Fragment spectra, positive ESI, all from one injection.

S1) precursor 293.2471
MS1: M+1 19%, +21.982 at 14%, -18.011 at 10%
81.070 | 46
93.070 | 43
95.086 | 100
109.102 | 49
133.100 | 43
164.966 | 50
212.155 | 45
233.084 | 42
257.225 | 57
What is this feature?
Ion C19H33O2+, likely [M+H]+ of C19H32O2; structure open. Eluted at 9.6 min. Collision energy 30.
Ranked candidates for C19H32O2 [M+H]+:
- Androstane-3,17-diol, CC12CCC3C(CCC4CC(O)CCC43C)C1CCC2O 0.32
- androstane-3-peroxol, CC12CCCC1C1CCC3CC(OO)CCC3(C)C1CC2 0.04
- COC1CCC2C(CCC3C2CCC2(C)C(O)CCC32)C1 0.03
- something else 0.61

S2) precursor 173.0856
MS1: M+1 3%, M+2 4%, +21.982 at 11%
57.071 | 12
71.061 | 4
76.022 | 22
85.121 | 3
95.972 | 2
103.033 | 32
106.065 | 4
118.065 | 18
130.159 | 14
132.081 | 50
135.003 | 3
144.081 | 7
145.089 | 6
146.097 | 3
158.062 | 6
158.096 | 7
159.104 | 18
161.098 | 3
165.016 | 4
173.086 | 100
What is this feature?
Tentative composition C6H13N4S+. Eluted at 9.6 min. Collision energy 30.

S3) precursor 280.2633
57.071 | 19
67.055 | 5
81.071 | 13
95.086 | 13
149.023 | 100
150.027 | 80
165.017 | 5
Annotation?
Assigned ions: 95.086 C7H11+, 81.071 C6H9+, 67.055 C5H7+, 57.071 C4H9+. Tentative composition C18H34NO+. Some main peaks are unassigned, so the spectrum may be mixed. The spectrum may be mixed. Eluted at 9.6 min. Collision energy 30.

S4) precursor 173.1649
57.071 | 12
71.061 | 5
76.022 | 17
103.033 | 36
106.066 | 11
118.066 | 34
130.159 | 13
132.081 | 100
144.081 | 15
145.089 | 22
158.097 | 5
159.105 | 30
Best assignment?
By mass alone: 130.159 C8H20N+, 57.071 C4H9+. The spectrum may be mixed. Eluted at 9.6 min. Collision energy 30.

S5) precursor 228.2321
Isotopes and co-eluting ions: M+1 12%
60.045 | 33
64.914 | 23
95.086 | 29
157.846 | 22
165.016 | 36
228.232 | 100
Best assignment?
Tentative composition C14H30NO+. Eluted at 9.6 min. Collision energy 30.

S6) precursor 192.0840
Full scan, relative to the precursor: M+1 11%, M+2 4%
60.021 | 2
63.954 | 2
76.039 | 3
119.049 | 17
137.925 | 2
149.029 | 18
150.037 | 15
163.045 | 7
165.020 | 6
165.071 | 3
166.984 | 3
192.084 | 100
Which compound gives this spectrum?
The ion is C11H14NS+. A better scan would help confirm this. Eluted at 9.6 min. Collision energy 30.

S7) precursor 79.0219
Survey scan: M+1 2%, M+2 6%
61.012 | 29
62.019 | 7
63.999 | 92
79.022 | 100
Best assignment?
Tentative composition C2H7OS+. Eluted at 9.6 min. Collision energy 30.
Ranked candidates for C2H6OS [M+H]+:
- Dimethyl sulfoxide, C[S+](C)[O-] 0.41
- 2-Mercaptoethanol, OCCS 0.04
- something else 0.55

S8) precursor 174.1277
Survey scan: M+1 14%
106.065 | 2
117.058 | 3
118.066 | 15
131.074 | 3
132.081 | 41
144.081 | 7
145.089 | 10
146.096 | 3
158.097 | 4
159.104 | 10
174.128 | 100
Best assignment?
Likely 2,2,4-Trimethyl-1,2-dihydroquinoline, CC1=CC(C)(C)Nc2ccccc21 (C12H15N, [M+H]+). Class: Quinolines and derivatives. Eluted at 9.7 min. Collision energy 30.
Ranked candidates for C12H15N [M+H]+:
- 2,2,4-Trimethyl-1,2-dihydroquinoline, CC1=CC(C)(C)Nc2ccccc21 0.88
- something else 0.12

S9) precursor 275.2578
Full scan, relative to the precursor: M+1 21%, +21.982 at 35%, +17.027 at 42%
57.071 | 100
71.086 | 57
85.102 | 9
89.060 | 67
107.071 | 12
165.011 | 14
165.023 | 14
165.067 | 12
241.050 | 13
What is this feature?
Likely 2-(2-dodecoxyethoxy)ethanol, CCCCCCCCCCCCOCCOCCO or a close isomer (C16H34O3, [M+H]+). Eluted at 9.7 min. Collision energy 30.
Ranked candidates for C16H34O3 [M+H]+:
- 2-(2-dodecoxyethoxy)ethanol, CCCCCCCCCCCCOCCOCCO 0.74
- something else 0.26

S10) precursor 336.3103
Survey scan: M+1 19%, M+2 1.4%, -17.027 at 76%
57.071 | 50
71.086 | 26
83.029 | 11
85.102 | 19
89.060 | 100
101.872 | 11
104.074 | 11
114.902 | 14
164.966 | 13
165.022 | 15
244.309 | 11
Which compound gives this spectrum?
Main product ions: 85.102 C6H13+, 71.086 C5H11+, 57.071 C4H9+. Likely Triethylene Glycol Monododecyl Ether, CCCCCCCCCCCCOCCOCCOCCO or a close isomer (C18H38O4, [M+NH4]+). Eluted at 9.7 min. Collision energy 30.
Ranked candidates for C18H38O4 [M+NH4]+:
- Triethylene Glycol Monododecyl Ether, CCCCCCCCCCCCOCCOCCOCCO 0.74
- 2-[2-[2-(10-methylundecoxy)ethoxy]ethoxy]ethanol, CC(C)CCCCCCCCCOCCOCCOCCO 0.03
- something else 0.23

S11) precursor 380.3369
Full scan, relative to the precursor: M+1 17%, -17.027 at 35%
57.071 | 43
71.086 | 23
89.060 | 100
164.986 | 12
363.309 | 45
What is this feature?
Main product ions: 71.086 C5H11+, 57.071 C4H9+. [M+NH4]+ of C20H42O5; a weak lead is 3,6,9,12-Tetraoxatetracosan-1-ol, CCCCCCCCCCCCOCCOCCOCCOCCO or something close to it. Class: Organooxygen compounds. Eluted at 9.7 min. Collision energy 30.
Ranked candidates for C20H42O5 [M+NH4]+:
- 3,6,9,12-Tetraoxatetracosan-1-ol, CCCCCCCCCCCCOCCOCCOCCOCCO 0.55
- something else 0.45

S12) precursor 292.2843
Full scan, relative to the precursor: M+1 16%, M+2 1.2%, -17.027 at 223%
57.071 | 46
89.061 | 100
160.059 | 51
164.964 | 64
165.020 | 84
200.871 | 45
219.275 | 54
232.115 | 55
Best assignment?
Tentative composition C16H38NO3+. A better scan would help confirm this. Some main peaks are unassigned, so the spectrum may be mixed. Eluted at 9.7 min. Collision energy 30.

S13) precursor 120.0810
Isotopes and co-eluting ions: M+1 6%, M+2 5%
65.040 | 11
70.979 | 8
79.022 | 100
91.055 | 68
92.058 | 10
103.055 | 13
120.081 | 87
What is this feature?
The ion is C8H10N+. A better scan would help confirm this. Eluted at 9.7 min. Collision energy 30.

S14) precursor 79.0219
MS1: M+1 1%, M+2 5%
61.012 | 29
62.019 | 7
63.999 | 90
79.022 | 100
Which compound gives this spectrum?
Tentative composition C2H7OS+. Eluted at 9.8 min. Collision energy 30.
Ranked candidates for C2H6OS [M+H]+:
- Dimethyl sulfoxide, C[S+](C)[O-] 0.41
- 2-Mercaptoethanol, OCCS 0.04
- something else 0.55

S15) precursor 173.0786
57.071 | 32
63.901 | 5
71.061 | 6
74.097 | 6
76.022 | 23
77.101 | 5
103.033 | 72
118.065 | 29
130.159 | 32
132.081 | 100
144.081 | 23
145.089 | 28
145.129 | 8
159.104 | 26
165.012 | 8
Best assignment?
By mass alone: 71.061 C3H7N2+, 57.071 C4H9+. The spectrum may be mixed. Eluted at 9.8 min. Collision energy 30.

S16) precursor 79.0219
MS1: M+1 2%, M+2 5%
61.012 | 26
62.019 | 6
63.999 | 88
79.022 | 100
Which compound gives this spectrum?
Tentative composition C2H7OS+. Eluted at 9.9 min. Collision energy 30.
Ranked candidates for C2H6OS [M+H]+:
- Dimethyl sulfoxide, C[S+](C)[O-] 0.41
- 2-Mercaptoethanol, OCCS 0.04
- something else 0.55

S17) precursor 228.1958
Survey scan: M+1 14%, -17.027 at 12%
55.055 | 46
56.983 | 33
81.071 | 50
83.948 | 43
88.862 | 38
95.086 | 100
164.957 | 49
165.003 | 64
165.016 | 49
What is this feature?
The ion is C13H26NO2+. Some main peaks are unassigned, so the spectrum may be mixed. Eluted at 9.9 min. Collision energy 30.

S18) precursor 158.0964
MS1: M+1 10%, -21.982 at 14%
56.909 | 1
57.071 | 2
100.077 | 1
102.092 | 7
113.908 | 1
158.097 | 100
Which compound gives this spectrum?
Tentative composition C11H12N+. A better scan would help confirm this. Eluted at 9.9 min. Collision energy 30.

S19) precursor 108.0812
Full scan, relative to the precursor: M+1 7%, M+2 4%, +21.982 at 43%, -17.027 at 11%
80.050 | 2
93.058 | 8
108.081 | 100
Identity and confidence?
Ion C7H10N+, likely [M+H]+ of C7H9N; structure open. Eluted at 9.9 min. Collision energy 30.
Ranked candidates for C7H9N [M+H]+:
- 3-ethylpyridine, CCc1cccnc1 0.37
- N-Methylaniline, CNc1ccccc1 0.06
- 4-Methylaniline, Cc1ccc(N)cc1 0.05
- something else 0.52

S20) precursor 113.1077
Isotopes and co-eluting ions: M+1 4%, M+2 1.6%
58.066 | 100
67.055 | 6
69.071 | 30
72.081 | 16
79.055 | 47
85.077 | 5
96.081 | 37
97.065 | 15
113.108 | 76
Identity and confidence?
Ion C6H13N2+, likely [M+H]+ of C6H12N2; structure open. Eluted at 10.0 min. Collision energy 30.

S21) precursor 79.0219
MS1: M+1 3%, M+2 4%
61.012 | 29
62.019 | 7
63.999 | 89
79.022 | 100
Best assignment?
Tentative composition C2H7OS+. Eluted at 10.0 min. Collision energy 30.
Ranked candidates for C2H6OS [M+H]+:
- Dimethyl sulfoxide, C[S+](C)[O-] 0.41
- 2-Mercaptoethanol, OCCS 0.04
- something else 0.55

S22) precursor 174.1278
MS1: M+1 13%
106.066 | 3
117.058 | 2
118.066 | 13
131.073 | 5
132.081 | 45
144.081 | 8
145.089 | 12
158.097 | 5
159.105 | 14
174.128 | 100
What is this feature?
Likely 2,2,4-Trimethyl-1,2-dihydroquinoline, CC1=CC(C)(C)Nc2ccccc21 (C12H15N, [M+H]+). Eluted at 10.0 min. Collision energy 30.
Ranked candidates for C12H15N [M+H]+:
- 2,2,4-Trimethyl-1,2-dihydroquinoline, CC1=CC(C)(C)Nc2ccccc21 0.88
- something else 0.12

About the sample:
MS platform: Thermo Q Exactive Orbitrap
Run type: pooled QC
Method: positive mode, reversed phase
Sample metadata: material: Cultured cells; chromatography: Reversed phase; Acquity UPLC HSS T3 (150 x 2.1mm,1.8um)
Title: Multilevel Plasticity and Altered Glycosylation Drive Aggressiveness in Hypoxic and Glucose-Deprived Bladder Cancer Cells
